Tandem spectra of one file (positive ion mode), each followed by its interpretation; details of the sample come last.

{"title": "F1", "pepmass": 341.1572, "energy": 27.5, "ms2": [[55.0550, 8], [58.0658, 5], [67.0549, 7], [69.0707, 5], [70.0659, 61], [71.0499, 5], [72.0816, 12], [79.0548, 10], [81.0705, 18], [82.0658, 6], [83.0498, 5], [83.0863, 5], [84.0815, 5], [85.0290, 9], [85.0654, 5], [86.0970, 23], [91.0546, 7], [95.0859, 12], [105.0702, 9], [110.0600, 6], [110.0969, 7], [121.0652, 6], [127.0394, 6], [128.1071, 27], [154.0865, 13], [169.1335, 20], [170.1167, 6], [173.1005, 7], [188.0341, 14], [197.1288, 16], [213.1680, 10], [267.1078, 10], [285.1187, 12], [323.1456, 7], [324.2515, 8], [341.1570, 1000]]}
By mass alone: 169.1335 C9H17N2O+, 128.1071 C7H14NO+, 86.0970 C5H12N+.

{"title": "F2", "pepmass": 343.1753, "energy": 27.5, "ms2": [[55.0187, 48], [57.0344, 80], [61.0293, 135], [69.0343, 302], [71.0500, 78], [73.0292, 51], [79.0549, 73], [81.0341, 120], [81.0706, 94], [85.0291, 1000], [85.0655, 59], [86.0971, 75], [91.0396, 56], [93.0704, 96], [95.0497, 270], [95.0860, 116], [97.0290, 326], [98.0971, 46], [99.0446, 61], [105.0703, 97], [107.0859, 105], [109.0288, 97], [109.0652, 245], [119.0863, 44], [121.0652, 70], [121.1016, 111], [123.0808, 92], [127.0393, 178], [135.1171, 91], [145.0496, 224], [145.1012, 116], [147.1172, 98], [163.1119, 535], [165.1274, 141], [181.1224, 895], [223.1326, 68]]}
Losses from the precursor: C6H10O5 to 181.1224, C6H12O6 to 163.1119. C17H27O7+; most likely C17H26O7 as [M+H]+. No structure assigned.
Structure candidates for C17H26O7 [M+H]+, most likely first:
Jasmolone glucoside, CCC=CCC1=C(C)C(OC2OC(CO)C(O)C(O)C2O)CC1=O: 0.13
something else: 0.87

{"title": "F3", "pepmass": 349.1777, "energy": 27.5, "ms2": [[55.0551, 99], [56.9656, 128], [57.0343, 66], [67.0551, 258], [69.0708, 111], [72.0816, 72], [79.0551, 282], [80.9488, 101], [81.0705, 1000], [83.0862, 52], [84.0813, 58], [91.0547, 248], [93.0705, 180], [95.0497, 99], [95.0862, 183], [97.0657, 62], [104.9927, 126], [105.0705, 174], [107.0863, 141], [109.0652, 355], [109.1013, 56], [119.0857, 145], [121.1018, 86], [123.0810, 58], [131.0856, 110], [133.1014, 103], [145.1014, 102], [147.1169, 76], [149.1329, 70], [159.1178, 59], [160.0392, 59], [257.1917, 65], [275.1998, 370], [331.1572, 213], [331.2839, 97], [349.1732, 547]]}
By mass alone: 109.0652 C7H9O+, 95.0862 C7H11+, 91.0547 C7H7+.

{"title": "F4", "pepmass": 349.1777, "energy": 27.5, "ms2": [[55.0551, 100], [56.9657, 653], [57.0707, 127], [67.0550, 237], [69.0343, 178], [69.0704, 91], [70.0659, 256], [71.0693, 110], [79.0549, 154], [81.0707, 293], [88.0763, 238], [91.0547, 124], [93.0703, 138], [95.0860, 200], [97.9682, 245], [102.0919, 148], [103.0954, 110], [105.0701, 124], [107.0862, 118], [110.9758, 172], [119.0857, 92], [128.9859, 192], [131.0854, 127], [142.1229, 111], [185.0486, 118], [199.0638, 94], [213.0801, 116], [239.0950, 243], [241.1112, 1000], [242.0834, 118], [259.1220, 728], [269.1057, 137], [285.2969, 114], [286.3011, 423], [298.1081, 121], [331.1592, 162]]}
By mass alone: 102.0919 C5H12NO+, 95.0860 C7H11+, 88.0763 C4H10NO+.

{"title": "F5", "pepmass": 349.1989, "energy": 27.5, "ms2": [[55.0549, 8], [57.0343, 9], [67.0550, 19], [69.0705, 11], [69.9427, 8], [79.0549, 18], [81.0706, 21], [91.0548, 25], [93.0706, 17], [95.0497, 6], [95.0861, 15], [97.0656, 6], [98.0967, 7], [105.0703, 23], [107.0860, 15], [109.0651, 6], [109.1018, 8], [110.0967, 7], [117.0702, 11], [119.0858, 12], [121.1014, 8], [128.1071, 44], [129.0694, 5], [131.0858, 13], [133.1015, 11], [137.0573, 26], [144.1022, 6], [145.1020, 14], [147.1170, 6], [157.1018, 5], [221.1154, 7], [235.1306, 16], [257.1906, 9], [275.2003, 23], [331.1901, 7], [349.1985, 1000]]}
Ion formula probably C18H30NaO5+.

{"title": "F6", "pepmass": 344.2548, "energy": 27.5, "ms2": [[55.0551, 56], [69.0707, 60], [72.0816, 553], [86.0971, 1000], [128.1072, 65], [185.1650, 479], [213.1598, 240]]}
[M+H]+ of C17H33N3O4; a weak lead is Val-Leu-Ile, CCC(C)C(NC(=O)C(CC(C)C)NC(=O)C(N)C(C)C)C(=O)O or something close to it. Likely class: Polypeptides.
Structure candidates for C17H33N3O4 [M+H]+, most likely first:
Val-Ile-Ile, CCC(C)C(NC(=O)C(NC(=O)C(N)C(C)C)C(C)CC)C(=O)O: 0.06
Val-Ile-Leu, CCC(C)C(NC(=O)C(N)C(C)C)C(=O)NC(CC(C)C)C(=O)O: 0.04
Val-Leu-Ile, CCC(C)C(NC(=O)C(CC(C)C)NC(=O)C(N)C(C)C)C(=O)O: 0.03
something else: 0.87

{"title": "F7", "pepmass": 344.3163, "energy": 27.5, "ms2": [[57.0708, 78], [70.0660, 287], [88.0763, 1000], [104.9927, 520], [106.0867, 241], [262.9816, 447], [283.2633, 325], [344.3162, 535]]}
[M+H]+ of C20H41NO3; a weak lead is N,N-bis(2-hydroxyethyl)hexadecanamide, CCCCCCCCCCCCCCCC(=O)N(CCO)CCO or something close to it.
Structure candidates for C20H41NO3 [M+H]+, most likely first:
N,N-bis(2-hydroxyethyl)hexadecanamide, CCCCCCCCCCCCCCCC(=O)N(CCO)CCO: 0.60
2-(2-hydroxyethylamino)ethyl hexadecanoate, CCCCCCCCCCCCCCCC(=O)OCCNCCO (in silico): 0.04
something else: 0.36

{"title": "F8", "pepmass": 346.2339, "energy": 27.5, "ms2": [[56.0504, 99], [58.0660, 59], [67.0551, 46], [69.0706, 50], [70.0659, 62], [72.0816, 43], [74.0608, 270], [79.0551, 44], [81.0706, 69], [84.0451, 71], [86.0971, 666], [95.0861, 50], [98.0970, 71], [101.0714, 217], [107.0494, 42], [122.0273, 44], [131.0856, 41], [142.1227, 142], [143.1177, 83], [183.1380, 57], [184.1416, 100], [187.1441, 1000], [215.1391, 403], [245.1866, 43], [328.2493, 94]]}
[M+H]+ of C16H31N3O5; a weak lead is Thr-Leu-Ile, CCC(C)C(NC(=O)C(CC(C)C)NC(=O)C(N)C(C)O)C(=O)O or something close to it.
Structure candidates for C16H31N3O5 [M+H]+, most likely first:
Thr-Ile-Ile, CCC(C)C(NC(=O)C(NC(=O)C(N)C(C)O)C(C)CC)C(=O)O: 0.13
Thr-Ile-Leu, CCC(C)C(NC(=O)C(N)C(C)O)C(=O)NC(CC(C)C)C(=O)O: 0.07
Thr-Leu-Ile, CCC(C)C(NC(=O)C(CC(C)C)NC(=O)C(N)C(C)O)C(=O)O: 0.05
something else: 0.75

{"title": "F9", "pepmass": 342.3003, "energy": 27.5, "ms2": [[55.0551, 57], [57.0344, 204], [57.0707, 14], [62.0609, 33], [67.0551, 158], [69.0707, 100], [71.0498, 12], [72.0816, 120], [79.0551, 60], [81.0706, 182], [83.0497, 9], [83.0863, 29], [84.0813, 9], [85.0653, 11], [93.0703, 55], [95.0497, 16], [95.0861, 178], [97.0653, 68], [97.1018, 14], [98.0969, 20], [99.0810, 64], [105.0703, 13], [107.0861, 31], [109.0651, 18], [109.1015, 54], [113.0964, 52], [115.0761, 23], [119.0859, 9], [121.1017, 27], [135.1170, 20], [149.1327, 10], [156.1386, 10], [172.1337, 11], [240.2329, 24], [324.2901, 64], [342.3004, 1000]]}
Losses from the precursor: H2O to 324.2901. C20H40NO3+; most likely C20H39NO3 as [M+H]+. No structure assigned.

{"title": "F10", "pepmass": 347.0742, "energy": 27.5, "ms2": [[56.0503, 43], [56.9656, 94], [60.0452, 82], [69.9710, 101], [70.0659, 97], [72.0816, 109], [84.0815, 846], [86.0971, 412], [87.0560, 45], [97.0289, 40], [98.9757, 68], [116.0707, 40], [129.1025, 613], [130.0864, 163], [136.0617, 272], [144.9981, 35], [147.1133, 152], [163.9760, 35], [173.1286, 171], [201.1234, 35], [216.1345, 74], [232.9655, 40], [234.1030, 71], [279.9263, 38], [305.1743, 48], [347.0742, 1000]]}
By mass alone: 136.0617 C5H6N5+, 130.0864 C6H12NO2+, 129.1025 C6H13N2O+.

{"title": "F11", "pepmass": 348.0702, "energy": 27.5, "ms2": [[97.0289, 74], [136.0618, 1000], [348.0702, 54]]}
Likely adenosine 5'-monophosphate, Nc1ncnc2c1ncn2C1OC(COP(=O)(O)O)C(O)C1O (C10H14N5O7P, [M+H]+).
Structure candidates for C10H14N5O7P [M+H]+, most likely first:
adenosine 5'-monophosphate, Nc1ncnc2c1ncn2C1OC(COP(=O)(O)O)C(O)C1O: 0.79
2'-Adenylic acid, Nc1ncnc2c1ncn2C1OC(CO)C(O)C1OP(=O)(O)O: 0.05
3'-AMP, Nc1ncnc2c1ncn2C1OC(CO)C(OP(=O)(O)O)C1O: 0.04
7-(5-O-phosphono-ribofuranosyl)-7H-purin-2-amine, N=c1nc2ncn(C3OC(COP(=O)(O)O)C(O)C3O)c2c[nH]1: 0.03
something else: 0.09

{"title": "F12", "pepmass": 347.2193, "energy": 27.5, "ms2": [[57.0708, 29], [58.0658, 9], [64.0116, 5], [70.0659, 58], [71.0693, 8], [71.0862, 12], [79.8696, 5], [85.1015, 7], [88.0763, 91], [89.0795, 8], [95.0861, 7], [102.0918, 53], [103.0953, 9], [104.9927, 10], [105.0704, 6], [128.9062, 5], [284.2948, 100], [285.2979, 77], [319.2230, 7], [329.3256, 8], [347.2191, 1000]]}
By mass alone: 102.0918 C5H12NO+, 88.0763 C4H10NO+, 85.1015 C6H13+.

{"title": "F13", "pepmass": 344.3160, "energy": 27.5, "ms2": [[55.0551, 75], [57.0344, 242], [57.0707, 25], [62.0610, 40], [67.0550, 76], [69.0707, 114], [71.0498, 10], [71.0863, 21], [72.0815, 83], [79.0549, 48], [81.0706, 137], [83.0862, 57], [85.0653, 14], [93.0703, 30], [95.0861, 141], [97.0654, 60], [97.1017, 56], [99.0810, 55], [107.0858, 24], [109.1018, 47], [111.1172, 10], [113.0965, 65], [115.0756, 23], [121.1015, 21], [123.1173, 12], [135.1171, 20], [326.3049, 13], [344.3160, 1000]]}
C20H42NO3+; most likely C20H41NO3 as [M+H]+. No structure assigned.

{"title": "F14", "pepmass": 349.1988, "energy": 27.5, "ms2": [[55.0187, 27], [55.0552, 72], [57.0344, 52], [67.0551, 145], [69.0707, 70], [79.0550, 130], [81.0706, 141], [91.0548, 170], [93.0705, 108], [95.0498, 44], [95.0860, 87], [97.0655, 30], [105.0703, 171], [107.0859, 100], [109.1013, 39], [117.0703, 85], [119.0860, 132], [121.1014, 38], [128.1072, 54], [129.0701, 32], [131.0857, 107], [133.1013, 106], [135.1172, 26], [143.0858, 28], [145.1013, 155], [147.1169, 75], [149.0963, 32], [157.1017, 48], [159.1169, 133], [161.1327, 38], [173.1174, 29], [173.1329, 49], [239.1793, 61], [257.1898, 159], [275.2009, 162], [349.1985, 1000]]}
C18H30NaO5+; most likely C18H30O5 as [M+Na]+. No structure assigned.

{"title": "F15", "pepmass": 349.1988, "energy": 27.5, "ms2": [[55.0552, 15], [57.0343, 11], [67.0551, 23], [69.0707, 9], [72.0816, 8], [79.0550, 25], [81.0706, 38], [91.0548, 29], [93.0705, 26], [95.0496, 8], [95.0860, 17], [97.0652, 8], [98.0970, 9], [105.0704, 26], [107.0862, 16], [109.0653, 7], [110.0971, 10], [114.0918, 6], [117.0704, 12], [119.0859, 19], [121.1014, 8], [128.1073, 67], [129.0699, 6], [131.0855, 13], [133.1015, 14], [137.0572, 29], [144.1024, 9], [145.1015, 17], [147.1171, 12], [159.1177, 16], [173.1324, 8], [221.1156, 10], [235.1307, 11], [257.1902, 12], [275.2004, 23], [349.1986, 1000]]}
Ion formula probably C18H30NaO5+.

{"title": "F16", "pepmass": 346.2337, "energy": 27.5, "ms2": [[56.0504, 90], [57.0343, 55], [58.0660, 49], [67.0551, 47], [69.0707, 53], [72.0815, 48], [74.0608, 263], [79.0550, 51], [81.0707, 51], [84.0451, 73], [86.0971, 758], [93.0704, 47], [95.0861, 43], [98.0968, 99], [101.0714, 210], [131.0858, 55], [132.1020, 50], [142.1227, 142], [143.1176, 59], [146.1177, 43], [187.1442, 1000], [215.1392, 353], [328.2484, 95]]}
[M+H]+ of C16H31N3O5; a weak lead is Thr-Leu-Ile, CCC(C)C(NC(=O)C(CC(C)C)NC(=O)C(N)C(C)O)C(=O)O or something close to it.
Structure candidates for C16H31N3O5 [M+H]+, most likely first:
Thr-Ile-Ile, CCC(C)C(NC(=O)C(NC(=O)C(N)C(C)O)C(C)CC)C(=O)O: 0.13
Thr-Ile-Leu, CCC(C)C(NC(=O)C(N)C(C)O)C(=O)NC(CC(C)C)C(=O)O: 0.07
Thr-Leu-Ile, CCC(C)C(NC(=O)C(CC(C)C)NC(=O)C(N)C(C)O)C(=O)O: 0.05
something else: 0.75

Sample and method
Organism listed for the study: Pinellia ternata
Acquired on: Q Exactive
Title: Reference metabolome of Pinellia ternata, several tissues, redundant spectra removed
